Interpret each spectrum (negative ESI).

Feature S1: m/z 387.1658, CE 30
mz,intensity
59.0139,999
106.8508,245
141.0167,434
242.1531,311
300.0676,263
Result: Ion formula probably C18H27O9-. This scan alone may not settle the call. Estimated probability 0.83. The spectrum may be mixed. Observed at 1700 s.
Fragment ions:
59.0139 C2H3O2-

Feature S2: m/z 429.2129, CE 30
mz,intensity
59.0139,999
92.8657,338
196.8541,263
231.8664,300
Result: Ion formula probably C21H33O9-. This scan alone may not settle the call. Estimated probability 0.83. The spectrum may be mixed. Observed at 1699 s.
Fragment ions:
59.0139 C2H3O2-

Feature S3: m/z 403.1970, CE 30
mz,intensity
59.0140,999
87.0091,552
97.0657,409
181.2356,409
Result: Ion formula probably C19H31O9-. Estimated probability 0.87. The spectrum may be mixed. Observed at 1700 s.
Fragment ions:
97.0657 C6H9O-
87.0091 C3H3O3-
59.0140 C2H3O2-

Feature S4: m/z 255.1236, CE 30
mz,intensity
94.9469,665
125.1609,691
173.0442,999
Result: Ion formula probably C13H19O5-. This scan alone may not settle the call. The spectrum may be mixed. Observed at 1701 s.

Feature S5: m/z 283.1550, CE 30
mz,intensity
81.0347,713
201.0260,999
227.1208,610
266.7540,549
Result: Ion formula probably C15H23O5-. This scan alone may not settle the call. The spectrum may be mixed. Observed at 1700 s.

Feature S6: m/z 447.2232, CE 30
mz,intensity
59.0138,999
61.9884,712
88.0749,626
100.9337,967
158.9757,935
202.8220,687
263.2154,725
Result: Composition C21H35O10-; not identified further. This scan alone may not settle the call. Some main peaks are unassigned, so the spectrum may be mixed. The spectrum may be mixed. Observed at 1699 s.

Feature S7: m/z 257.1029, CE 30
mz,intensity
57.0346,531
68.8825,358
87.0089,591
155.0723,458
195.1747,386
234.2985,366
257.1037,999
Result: Ion formula probably C12H17O6-. This scan alone may not settle the call. Estimated probability 0.84. The spectrum may be mixed. Observed at 1700 s.
Fragment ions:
257.1037 precursor
155.0723 C8H11O3-
87.0089 C3H3O3-
57.0346 C3H5O-

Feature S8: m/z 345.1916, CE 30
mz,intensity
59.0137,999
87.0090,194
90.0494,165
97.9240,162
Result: Ion formula probably C17H29O7-. Estimated probability 0.54. The spectrum may be mixed. Observed at 1700 s.
Fragment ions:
87.0090 C3H3O3-
59.0137 C2H3O2-

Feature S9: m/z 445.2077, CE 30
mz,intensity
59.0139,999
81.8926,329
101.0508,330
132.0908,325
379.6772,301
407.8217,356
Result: Ion formula probably C21H33O10-. This ion alone may not settle the call. Some main peaks are unassigned, so the spectrum may be mixed. The spectrum may be mixed. Observed at 1700 s.

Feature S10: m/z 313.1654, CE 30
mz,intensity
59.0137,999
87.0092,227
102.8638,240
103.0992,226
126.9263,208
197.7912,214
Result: Ion formula probably C16H25O6-. Estimated probability 0.65. The spectrum may be mixed. Observed at 1701 s.
Fragment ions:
87.0092 C3H3O3-
59.0137 C2H3O2-

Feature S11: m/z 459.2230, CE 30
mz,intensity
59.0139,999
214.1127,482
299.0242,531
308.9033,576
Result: Ion formula probably C22H35O10-. This scan alone may not settle the call. Some main peaks are unassigned, so the spectrum may be mixed. The spectrum may be mixed. Observed at 1699 s.

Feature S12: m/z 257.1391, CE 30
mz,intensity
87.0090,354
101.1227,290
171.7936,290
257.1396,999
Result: Ion formula probably C13H21O5-. The spectrum may be mixed. Observed at 1701 s.

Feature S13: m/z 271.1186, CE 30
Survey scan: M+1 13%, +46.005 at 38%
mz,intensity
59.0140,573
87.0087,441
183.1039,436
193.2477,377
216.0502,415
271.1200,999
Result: Ion formula probably C13H19O6-. This scan alone may not settle the call. Observed at 1700 s.

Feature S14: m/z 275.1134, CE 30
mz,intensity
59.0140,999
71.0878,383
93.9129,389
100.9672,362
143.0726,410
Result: Ion formula probably C12H19O7-. The spectrum may be mixed. Observed at 1701 s.

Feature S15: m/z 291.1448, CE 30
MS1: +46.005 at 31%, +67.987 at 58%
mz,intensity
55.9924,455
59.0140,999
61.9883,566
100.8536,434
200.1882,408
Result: Composition C13H23O7-; not identified further. This ion alone may not settle the call. Some main peaks are unassigned, so the spectrum may be mixed. Observed at 1702 s.

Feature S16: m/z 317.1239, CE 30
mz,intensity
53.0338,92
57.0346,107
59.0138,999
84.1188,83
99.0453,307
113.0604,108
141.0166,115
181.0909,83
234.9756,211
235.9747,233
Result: Ion formula probably C14H21O8-. This ion alone may not settle the call. Estimated probability 0.68. The spectrum may be mixed. Observed at 1699 s.
Fragment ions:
113.0604 C6H9O2-
99.0453 C5H7O2-
59.0138 C2H3O2-
57.0346 C3H5O-

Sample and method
Sample origin: Caenorhabditis elegans
Mass spectrometer: Thermo Orbitrap ID-X Tribrid
Genotype: osm-8(dr170) mutant
Medium: NGM plates with OP50, 51 mM NaCl
Material: whole worms (day 1 adults)
Method: negative mode lipidomics, C18
Time: day 1 adult
Sample metadata: sample source: C.Elegans tissue
Study: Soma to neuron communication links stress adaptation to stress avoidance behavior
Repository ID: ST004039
